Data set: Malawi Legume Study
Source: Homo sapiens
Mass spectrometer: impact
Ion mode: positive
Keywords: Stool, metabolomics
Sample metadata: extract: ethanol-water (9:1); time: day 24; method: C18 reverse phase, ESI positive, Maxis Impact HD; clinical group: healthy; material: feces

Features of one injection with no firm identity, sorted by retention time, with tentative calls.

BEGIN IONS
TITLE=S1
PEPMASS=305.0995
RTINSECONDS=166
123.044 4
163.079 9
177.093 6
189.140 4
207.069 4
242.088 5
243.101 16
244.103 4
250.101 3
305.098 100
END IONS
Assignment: Formula: undetermined. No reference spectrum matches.

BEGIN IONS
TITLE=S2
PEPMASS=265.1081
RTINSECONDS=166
84.959 4
107.048 100 C7H7O+
149.060 15 C9H9O2+
159.079 8
187.079 4
190.999 4
225.054 4
240.882 5
252.096 4
265.107 23 C14H17O5+ (precursor)
END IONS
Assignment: Ion C14H17O5+, likely [M+H]+ of C14H16O5; structure open. (p = 0.82)

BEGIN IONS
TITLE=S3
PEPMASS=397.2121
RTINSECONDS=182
126.092 4
197.085 5
198.092 4 C13H12NO+
212.106 7 C14H14NO+
271.120 12
272.087 5
272.128 100 C16H18NO3+
273.132 22
395.196 10
397.212 40 C23H29N2O4+ (precursor)
END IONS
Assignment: Best ion formula, uncertain: C23H29N2O4+. (p = 0.53)

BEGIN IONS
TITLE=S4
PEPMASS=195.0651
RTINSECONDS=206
98.985 17
107.054 17
121.015 16
135.045 100 C8H7O2+
137.096 21
143.025 16
144.958 20
153.053 55 C8H9O3+
171.035 14
195.066 22 C10H11O4+ (precursor)
END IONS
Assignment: Ion C10H11O4+, likely [M+H]+ of C10H10O4; structure open. (p = 0.85)

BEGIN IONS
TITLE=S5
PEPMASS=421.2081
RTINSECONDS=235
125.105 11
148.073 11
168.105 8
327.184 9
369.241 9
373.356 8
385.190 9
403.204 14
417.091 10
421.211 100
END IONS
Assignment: Best ion formula, uncertain: C23H30N2NaO4+. Another ion of the same compound would help confirm this.

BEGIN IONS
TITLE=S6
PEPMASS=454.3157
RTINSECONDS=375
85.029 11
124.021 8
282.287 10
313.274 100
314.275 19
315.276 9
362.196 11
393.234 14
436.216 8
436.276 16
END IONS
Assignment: Fragments with one fitting formula: 85.029 C4H5O2+. Formula: undetermined. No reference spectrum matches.

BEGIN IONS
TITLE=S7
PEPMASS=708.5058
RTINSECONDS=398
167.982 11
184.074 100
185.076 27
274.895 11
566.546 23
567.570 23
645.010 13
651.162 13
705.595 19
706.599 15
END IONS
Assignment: Formula: undetermined. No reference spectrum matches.
